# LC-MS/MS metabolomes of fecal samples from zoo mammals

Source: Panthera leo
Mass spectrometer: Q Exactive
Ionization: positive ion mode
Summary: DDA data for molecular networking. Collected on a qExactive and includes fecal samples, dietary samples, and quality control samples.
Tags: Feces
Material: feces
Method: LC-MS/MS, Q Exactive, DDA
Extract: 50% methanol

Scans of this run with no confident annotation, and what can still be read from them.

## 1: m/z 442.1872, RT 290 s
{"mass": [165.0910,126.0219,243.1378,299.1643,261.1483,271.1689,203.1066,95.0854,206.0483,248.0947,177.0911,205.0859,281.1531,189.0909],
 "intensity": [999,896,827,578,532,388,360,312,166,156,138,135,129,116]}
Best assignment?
Ranked ion formulas (unconfirmed): C21H32NO7S+, score 0.87. The first would be C21H31NO7S as [M+H]+. Under C21H32NO7S+: assigned ions: 299.1643 C19H23O3+, 281.1531 C19H21O2+, 271.1689 C18H23O2+, 261.1483 C16H21O3+, 248.0947 C10H18NO4S+, 243.1378 C16H19O2+, 206.0483 C7H12NO4S+, 205.0859 C12H13O3+, 203.1066 C13H15O2+, 189.0909 C12H13O2+, 177.0911 C11H13O2+, 165.0910 C10H13O2+, 126.0219 C2H8NO3S+, 95.0854 C7H11+.

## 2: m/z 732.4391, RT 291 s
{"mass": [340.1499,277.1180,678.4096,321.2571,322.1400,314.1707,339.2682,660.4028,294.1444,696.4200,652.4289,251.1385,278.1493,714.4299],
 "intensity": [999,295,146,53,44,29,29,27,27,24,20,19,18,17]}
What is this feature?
Losses from the precursor: 3 H2O to 678.4096. Ranked ion formulas (unconfirmed): C39H62N3O10+, score 0.36.

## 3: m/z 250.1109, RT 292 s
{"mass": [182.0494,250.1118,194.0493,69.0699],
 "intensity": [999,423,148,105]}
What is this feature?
[M+H]+ of C11H15N5S; best candidate, uncertain: N-(3-methylbut-2-enyl)-2-methylsulfanyl-7H-purin-6-amine, CSc1nc(NCC=C(C)C)c2[nH]cnc2n1.
Annotated peaks: 250.1118 C11H16N5S+ precursor | 194.0493 C7H8N5S+ | 182.0494 C6H8N5S+ | 69.0699 C5H9+
Possible structures for C11H15N5S [M+H]+ (probability): N-(3-methylbut-2-enyl)-2-methylsulfanyl-7H-purin-6-amine, CSc1nc(NCC=C(C)C)c2[nH]cnc2n1, p=0.62 | not listed, p=0.38

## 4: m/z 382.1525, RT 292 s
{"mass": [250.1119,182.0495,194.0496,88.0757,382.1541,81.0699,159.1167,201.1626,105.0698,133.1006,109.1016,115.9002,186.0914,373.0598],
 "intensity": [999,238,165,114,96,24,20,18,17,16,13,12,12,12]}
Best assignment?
Likely CSc1nc(NCC=C(C)C)c2ncn(C3OC(CO)C(O)C3O)c2n1 (C16H23N5O4S, [M+H]+). Likely class: Purine nucleosides.
Annotated peaks: 382.1541 C16H24N5O4S+ precursor | 250.1119 C11H16N5S+ (*n1cnc2c(NCC=C(C)C)nc(SC)nc21) | 194.0496 C7H8N5S+ | 182.0495 C6H8N5S+ | 88.0757 C4H10NO+
Possible structures for C16H23N5O4S [M+H]+ (probability): CSc1nc(NCC=C(C)C)c2ncn(C3OC(CO)C(O)C3O)c2n1, p=0.73 | not listed, p=0.27

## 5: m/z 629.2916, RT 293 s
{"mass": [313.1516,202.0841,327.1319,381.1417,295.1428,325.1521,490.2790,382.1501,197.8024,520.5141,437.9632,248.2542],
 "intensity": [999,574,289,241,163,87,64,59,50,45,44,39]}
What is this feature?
Likely formula C33H42N4O7 ([M+Na]+, ion C33H42N4NaO7+). Likely class: Tetrapyrroles and derivatives.
Annotated peaks: 490.2790 C27H40NO7+ | 327.1319 C16H20N2NaO4+ | 325.1521 C17H22N2NaO3+ | 202.0841 C10H13NNaO2+

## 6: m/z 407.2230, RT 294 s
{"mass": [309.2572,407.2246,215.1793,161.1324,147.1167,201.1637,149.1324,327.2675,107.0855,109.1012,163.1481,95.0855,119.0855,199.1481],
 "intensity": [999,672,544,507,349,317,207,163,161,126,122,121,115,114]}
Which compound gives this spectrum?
Losses from the precursor: SO3 to 327.2675. Ranked ion formulas (unconfirmed): C23H35O4S+, score 0.86. The first would be C23H34O4S as [M+H]+. Under C23H35O4S+: peaks explained: 327.2675 C23H35O+, 309.2572 C23H33+, 215.1793 C16H23+, 201.1637 C15H21+, 199.1481 C15H19+, 163.1481 C12H19+, 161.1324 C12H17+, 149.1324 C11H17+, 147.1167 C11H15+, 119.0855 C9H11+, 109.1012 C8H13+, 107.0855 C8H11+, 95.0855 C7H11+.

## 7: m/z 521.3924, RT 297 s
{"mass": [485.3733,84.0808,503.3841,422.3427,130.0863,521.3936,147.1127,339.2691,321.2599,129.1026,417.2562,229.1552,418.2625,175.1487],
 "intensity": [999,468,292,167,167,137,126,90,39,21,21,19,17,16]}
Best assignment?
Likely CC(CCC(=O)NCCCCC(N)C(=O)O)C1CCC2C3CCC4CC(O)CCC4(C)C3CC(O)C12C or a close isomer (C30H52N2O5, [M+H]+). Likely class: Steroids and steroid derivatives.
Annotated peaks: 521.3936 C30H53N2O5+ precursor | 503.3841 C30H51N2O4+ | 485.3733 C30H49N2O3+ | 422.3427 C29H44NO+ | 147.1127 C6H15N2O2+ | 130.0863 C6H12NO2+ | 84.0808 C5H10N+
Possible structures for C30H52N2O5 [M+H]+ (probability): Lys-CDCA, CC(CCC(=O)NC(CCCCN)C(=O)O)C1CCC2C3C(O)CC4CC(O)CCC4(C)C3CCC12C, p=0.05 | CC(CCC(=O)NCCCCC(N)C(=O)O)C1CCC2C3C(O)CC4CC(O)CCC4(C)C3CCC12C (in silico), p=0.04 | CC(CCC(=O)NCCCCC(N)C(=O)O)C1CCC2C3CCC4CC(O)CCC4(C)C3CC(O)C12C, p=0.04 | CC(CCC(=O)NCCCCC(N)C(=O)O)C1CCC2C3CC(O)C4CC(O)CCC4(C)C3CCC12C (in silico), p=0.04 | not listed, p=0.83

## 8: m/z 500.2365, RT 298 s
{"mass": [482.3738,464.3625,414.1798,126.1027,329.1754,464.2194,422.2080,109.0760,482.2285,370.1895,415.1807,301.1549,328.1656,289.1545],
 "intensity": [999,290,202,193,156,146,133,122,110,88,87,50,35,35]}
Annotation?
Losses from the precursor: H2O to 482.2285. By mass alone: 126.1027 C6H12N3+, 109.0760 C6H9N2+.

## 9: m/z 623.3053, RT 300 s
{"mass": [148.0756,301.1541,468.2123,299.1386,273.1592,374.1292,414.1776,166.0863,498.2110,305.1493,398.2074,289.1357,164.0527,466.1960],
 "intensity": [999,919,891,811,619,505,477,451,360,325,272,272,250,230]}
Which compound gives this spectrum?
Likely formula C33H42N4O8 ([M+H]+, ion C33H43N4O8+). Likely class: Tetrapyrroles and derivatives.
Annotated peaks: 498.2110 C27H32NO8+ | 468.2123 C25H30N3O6+ | 466.1960 C25H28N3O6+ | 414.1776 C22H26N2O6+• | 398.2074 C22H28N3O4+ | 305.1493 C16H21N2O4+ | 301.1541 C17H21N2O3+ | 299.1386 C17H19N2O3+ | 289.1357 C7H21N4O8+ | 273.1592 C16H21N2O2+ | 166.0863 C9H12NO2+ | 148.0756 C9H10NO+

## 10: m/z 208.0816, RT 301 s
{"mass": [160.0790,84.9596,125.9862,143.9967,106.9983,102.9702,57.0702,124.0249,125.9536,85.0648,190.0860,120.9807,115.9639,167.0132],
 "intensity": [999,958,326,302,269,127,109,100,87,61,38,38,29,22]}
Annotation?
Best ion formula, uncertain: C8H18NOS2+. This spectrum alone may not be enough to confirm it. Much of the strong signal is not assigned to this ion.

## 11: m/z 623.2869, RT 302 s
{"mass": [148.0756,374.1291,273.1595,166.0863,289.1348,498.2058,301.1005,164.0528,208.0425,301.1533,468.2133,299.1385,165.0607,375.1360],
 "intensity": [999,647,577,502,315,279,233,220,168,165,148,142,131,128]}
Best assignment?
Best ion formula, uncertain: C33H43N4O6S+.
Annotated peaks: 498.2058 C26H32N3O5S+ | 468.2133 C25H30N3O6+ | 375.1360 C19H23N2O4S+ | 374.1291 C19H22N2O4S+• | 301.1533 C9H25N4O5S+ | 273.1595 C16H21N2O2+ | 208.0425 C10H10NO2S+ | 166.0863 C9H12NO2+ | 165.0607 C9H11NS+• | 164.0528 C9H10NS+ | 148.0756 C9H10NO+

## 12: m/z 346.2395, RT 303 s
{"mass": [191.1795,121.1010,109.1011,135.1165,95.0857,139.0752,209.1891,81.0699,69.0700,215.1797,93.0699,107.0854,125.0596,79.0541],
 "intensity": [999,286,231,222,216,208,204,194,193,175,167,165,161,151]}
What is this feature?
Best ion formula, uncertain: C18H36NO3S+.
Annotated peaks: 215.1797 C16H23+ | 209.1891 C14H25O+ | 191.1795 C14H23+ | 139.0752 C8H11O2+ | 135.1165 C10H15+ | 125.0596 C7H9O2+ | 121.1010 C9H13+ | 109.1011 C8H13+ | 107.0854 C8H11+ | 95.0857 C7H11+ | 93.0699 C7H9+ | 81.0699 C6H9+ | 79.0541 C6H7+ | 69.0700 C5H9+

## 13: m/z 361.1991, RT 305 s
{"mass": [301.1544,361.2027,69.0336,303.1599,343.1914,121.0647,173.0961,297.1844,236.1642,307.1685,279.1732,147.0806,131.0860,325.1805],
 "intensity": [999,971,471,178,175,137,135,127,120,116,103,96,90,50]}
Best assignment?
Likely formula C21H28O5 ([M+H]+, ion C21H29O5+).

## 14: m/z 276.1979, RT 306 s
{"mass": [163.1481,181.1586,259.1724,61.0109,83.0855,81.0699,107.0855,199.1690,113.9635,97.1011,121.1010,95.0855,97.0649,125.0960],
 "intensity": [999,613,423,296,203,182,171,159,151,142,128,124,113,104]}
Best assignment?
Losses from the precursor: NH3 to 259.1724. Ranked ion formulas (unconfirmed): C14H30NO2S+, score 0.86. The first would be C14H29NO2S as [M+H]+. Under C14H30NO2S+: fragment formulas: 259.1724 C14H27O2S+, 199.1690 C12H23O2+, 181.1586 C12H21O+, 163.1481 C12H19+, 125.0960 C8H13O+, 121.1010 C9H13+, 107.0855 C8H11+, 97.1011 C7H13+, 97.0649 C6H9O+, 95.0855 C7H11+, 83.0855 C6H11+, 81.0699 C6H9+, 61.0109 C2H5S+.

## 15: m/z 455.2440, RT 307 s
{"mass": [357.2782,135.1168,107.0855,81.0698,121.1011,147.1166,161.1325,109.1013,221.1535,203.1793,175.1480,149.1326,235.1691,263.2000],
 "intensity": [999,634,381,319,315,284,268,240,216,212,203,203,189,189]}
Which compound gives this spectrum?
Likely CC(CCC(=O)O)C1CCC2C3CCC4CC(OS(=O)(=O)O)CCC4(C)C3CC(O)C12C or a close isomer (C24H40O7S, [M+H-H2O]+). Likely class: Steroids and steroid derivatives.
Annotated peaks: 357.2782 C24H37O2+ | 263.2000 C17H27O2+ | 235.1691 C15H23O2+ | 221.1535 C14H21O2+ | 203.1793 C15H23+ | 175.1480 C13H19+ | 161.1325 C12H17+ | 149.1326 C11H17+ | 147.1166 C11H15+ | 135.1168 C10H15+ | 121.1011 C9H13+ | 109.1013 C8H13+ | 107.0855 C8H11+ | 81.0698 C6H9+
Possible structures for C24H40O7S [M+H-H2O]+ (probability): CC(CCC(=O)O)C1CCC2C3CCC4CC(OS(=O)(=O)O)CCC4(C)C3CC(O)C12C, p=0.18 | deoxycholic acid sulfate, CC(CCC(=O)OS(=O)(=O)O)C1CCC2C3C(O)CC4CCCCC4(C)C3CC(O)C12C, p=0.03 | not listed, p=0.79

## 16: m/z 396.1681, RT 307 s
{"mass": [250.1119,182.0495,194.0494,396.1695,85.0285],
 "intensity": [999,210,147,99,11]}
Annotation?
Likely formula C17H25N5O4S ([M+H]+, ion C17H26N5O4S+). Likely class: Purine nucleosides.
Annotated peaks: 396.1695 C17H26N5O4S+ precursor | 250.1119 C11H16N5S+ | 194.0494 C7H8N5S+ | 182.0495 C6H8N5S+

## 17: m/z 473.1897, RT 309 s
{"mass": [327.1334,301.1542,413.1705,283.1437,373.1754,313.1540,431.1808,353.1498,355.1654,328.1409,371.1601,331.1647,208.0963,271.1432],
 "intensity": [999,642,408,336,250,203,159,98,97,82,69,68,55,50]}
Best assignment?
Losses from the precursor: C2H2O to 431.1808, C2H4O2 to 413.1705, C6H10O4 to 327.1334. Ranked ion formulas (unconfirmed): C24H29N2O8+, score 0.81. Under C24H29N2O8+: fragment formulas: 431.1808 C22H27N2O7+, 413.1705 C22H25N2O6+, 373.1754 C20H25N2O5+, 371.1601 C20H23N2O5+, 355.1654 C20H23N2O4+, 353.1498 C20H21N2O4+, 331.1647 C18H23N2O4+, 327.1334 C18H19N2O4+, 313.1540 C18H21N2O3+, 301.1542 C17H21N2O3+, 283.1437 C17H19N2O2+, 271.1432 C16H19N2O2+, 208.0963 C11H14NO3+.

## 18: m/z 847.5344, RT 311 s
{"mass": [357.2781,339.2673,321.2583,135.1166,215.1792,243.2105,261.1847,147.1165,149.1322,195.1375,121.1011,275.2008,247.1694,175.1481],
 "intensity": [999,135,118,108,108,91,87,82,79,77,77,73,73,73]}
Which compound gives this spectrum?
By mass alone: 149.1322 C11H17+, 147.1165 C11H15+, 135.1166 C10H15+, 121.1011 C9H13+.

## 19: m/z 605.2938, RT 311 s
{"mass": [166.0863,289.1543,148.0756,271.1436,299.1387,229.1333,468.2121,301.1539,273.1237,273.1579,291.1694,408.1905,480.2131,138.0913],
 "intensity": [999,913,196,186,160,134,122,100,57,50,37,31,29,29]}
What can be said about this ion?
Likely formula C33H40N4O7 ([M+H]+, ion C33H41N4O7+). Likely class: Tetrapyrroles and derivatives.
Annotated peaks: 468.2121 C25H30N3O6+ | 301.1539 C17H21N2O3+ | 299.1387 C17H19N2O3+ | 289.1543 C16H21N2O3+ | 273.1237 C15H17N2O3+ | 271.1436 C16H19N2O2+ | 229.1333 C14H17N2O+ | 166.0863 C9H12NO2+ | 148.0756 C9H10NO+

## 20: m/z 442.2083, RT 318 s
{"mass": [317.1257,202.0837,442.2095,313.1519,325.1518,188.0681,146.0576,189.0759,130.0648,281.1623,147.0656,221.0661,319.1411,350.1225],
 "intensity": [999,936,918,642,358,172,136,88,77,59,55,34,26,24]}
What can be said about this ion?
Likely formula C25H29N3O3 ([M+Na]+, ion C25H29N3NaO3+).
Annotated peaks: 442.2095 C25H29N3NaO3+ precursor | 325.1518 C17H22N2NaO3+ | 317.1257 C18H18N2NaO2+ | 313.1519 C16H22N2NaO3+ | 281.1623 C16H22N2NaO+ | 202.0837 C10H13NNaO2+ | 188.0681 C9H11NNaO2+ | 146.0576 C7H9NNaO+ | 130.0648 C9H8N+

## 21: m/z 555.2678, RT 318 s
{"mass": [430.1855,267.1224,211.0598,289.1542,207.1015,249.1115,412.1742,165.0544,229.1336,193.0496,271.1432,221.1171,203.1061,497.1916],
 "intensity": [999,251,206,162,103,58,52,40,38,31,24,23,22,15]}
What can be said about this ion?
Best ion formula, uncertain: C30H39N2O8+.
Annotated peaks: 430.1855 C23H28NO7+ | 412.1742 C23H26NO6+ | 289.1542 C16H21N2O3+ | 267.1224 C14H19O5+ | 249.1115 C14H17O4+ | 211.0598 C10H11O5+ | 207.1015 C12H15O3+ | 165.0544 C9H9O3+

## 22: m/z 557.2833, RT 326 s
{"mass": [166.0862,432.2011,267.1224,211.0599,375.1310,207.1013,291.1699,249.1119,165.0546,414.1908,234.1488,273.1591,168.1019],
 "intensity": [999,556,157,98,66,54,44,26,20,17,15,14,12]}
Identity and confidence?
Best ion formula, uncertain: C30H41N2O8+.
Annotated peaks: 432.2011 C23H30NO7+ | 291.1699 C16H23N2O3+ | 267.1224 C14H19O5+ | 211.0599 C10H11O5+ | 207.1013 C12H15O3+ | 166.0862 C9H12NO2+

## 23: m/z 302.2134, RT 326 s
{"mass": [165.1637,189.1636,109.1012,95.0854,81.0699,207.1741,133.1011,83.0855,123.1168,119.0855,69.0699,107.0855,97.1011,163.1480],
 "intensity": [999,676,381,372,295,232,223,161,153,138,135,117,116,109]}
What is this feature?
Best ion formula, uncertain: C16H32NO2S+.
Annotated peaks: 207.1741 C14H23O+ | 189.1636 C14H21+ | 165.1637 C12H21+ | 163.1480 C12H19+ | 133.1011 C10H13+ | 123.1168 C9H15+ | 119.0855 C9H11+ | 109.1012 C8H13+ | 107.0855 C8H11+ | 97.1011 C7H13+ | 95.0854 C7H11+ | 83.0855 C6H11+ | 81.0699 C6H9+ | 69.0699 C5H9+

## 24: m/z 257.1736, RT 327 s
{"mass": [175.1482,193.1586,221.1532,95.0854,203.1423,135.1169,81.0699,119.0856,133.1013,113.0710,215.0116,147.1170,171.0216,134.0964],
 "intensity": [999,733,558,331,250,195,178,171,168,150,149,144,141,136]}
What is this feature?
Likely formula C14H24O4 ([M+H]+, ion C14H25O4+). Likely class: Fatty Acyls.
Annotated peaks: 221.1532 C14H21O2+ | 203.1423 C14H19O+ | 193.1586 C13H21O+ | 175.1482 C13H19+ | 147.1170 C11H15+ | 135.1169 C10H15+ | 133.1013 C10H13+ | 119.0856 C9H11+ | 95.0854 C7H11+ | 81.0699 C6H9+

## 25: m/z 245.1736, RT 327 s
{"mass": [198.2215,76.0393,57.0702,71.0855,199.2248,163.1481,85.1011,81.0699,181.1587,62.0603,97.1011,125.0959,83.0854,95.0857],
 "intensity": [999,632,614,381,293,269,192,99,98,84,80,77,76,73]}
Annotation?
Best ion formula, uncertain: C13H25O4+.

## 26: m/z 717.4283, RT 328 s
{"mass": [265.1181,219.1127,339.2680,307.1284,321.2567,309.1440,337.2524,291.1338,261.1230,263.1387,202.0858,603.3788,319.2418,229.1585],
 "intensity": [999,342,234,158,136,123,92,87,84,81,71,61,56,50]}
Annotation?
Best ion formula, uncertain: C39H61N2O10+.
Annotated peaks: 603.3788 C37H51N2O5+ | 339.2680 C24H35O+ | 337.2524 C24H33O+ | 321.2567 C24H33+ | 319.2418 C24H31+ | 309.1440 C15H21N2O5+ | 307.1284 C15H19N2O5+ | 291.1338 C15H19N2O4+ | 265.1181 C13H17N2O4+ | 263.1387 C14H19N2O3+ | 261.1230 C14H17N2O3+ | 229.1585 C16H21O+ | 219.1127 C12H15N2O2+ | 202.0858 C12H12NO2+

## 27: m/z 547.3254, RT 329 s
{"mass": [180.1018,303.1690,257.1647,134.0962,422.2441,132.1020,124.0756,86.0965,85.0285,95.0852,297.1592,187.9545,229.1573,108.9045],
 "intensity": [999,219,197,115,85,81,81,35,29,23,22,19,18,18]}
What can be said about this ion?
Best ion formula, uncertain: C32H43N4O4+.
Annotated peaks: 422.2441 C25H32N3O3+ | 257.1647 C16H21N2O+ | 180.1018 C10H14NO2+ | 134.0962 C9H12N+ | 132.1020 C6H14NO2+ | 124.0756 C7H10NO+

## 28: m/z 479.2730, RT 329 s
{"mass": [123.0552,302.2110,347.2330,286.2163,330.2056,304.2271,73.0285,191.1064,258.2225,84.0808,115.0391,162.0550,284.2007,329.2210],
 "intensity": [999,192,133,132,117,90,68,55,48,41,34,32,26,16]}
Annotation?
Best ion formula, uncertain: C25H39N2O7+.
Annotated peaks: 347.2330 C20H31N2O3+ | 330.2056 C20H28NO3+ | 304.2271 C19H30NO2+ | 302.2110 C19H28NO2+ | 286.2163 C19H28NO+ | 191.1064 C12H15O2+ | 123.0552 C6H7N2O+ | 84.0808 C5H10N+ | 73.0285 C3H5O2+

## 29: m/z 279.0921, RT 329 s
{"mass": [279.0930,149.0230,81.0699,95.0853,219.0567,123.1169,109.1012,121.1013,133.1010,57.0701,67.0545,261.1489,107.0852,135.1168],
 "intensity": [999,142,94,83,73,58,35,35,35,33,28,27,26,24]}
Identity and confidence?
Best ion formula, uncertain: C18H16OP+. This scan alone may not settle the call.
